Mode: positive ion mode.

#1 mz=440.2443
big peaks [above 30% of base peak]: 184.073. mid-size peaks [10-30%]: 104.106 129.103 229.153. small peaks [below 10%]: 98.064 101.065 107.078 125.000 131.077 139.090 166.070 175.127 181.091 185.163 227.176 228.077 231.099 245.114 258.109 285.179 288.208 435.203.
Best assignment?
Fragments with one fitting formula: 129.103 C6H13N2O+, 104.106 C5H14NO+. Possible markers: 104.106 (choline). Retention time: 204 s.

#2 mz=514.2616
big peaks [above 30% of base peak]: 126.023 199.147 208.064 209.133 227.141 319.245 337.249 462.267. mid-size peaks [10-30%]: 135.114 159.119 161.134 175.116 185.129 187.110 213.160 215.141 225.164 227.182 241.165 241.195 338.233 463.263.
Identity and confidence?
Losses from the precursor: C6H8O6 to 338.233. Retention time: 216 s.

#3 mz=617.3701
big peaks [above 30% of base peak]: 149.133 [C11H17+] 175.149 [C13H19+] 177.164 [C13H21+] 187.147 [C14H19+] 189.164 [C14H21+] 191.179 [C14H23+] 201.162 [C15H21+] 203.180 [C15H23+] 319.228 [C20H31O3+] 377.313 395.330 [C28H43O+] 423.332. mid-size peaks [10-30%]: 133.101 [C10H13+] 147.115 [C11H15+] 161.133 191.141 204.183 205.161 229.200 235.170 [C15H23O2+] 393.977 540.015.
What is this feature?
Best ion formula, uncertain: C35H53O9+. Retention time: 359 s.

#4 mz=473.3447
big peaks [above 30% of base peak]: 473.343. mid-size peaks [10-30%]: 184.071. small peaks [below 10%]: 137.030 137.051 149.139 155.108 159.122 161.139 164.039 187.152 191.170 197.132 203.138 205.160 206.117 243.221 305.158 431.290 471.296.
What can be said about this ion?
Fragments with one fitting formula: 161.139 C6H17N4O+, 149.139 C5H17N4O+. Retention time: 394 s.

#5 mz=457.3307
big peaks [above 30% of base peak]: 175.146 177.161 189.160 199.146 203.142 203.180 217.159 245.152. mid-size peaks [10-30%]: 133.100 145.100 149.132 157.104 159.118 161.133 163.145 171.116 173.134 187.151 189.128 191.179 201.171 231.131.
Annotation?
Fragments with one fitting formula: 171.116 C13H15+, 161.133 C12H17+, 149.132 C11H17+, 133.100 C10H13+. Retention time: 405 s.

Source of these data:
Source given for the study: animalia
Acquired on: maXis
Preparation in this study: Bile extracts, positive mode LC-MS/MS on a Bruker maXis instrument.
Method: positive mode LC-MS/MS, maXis
Material: bile
Study: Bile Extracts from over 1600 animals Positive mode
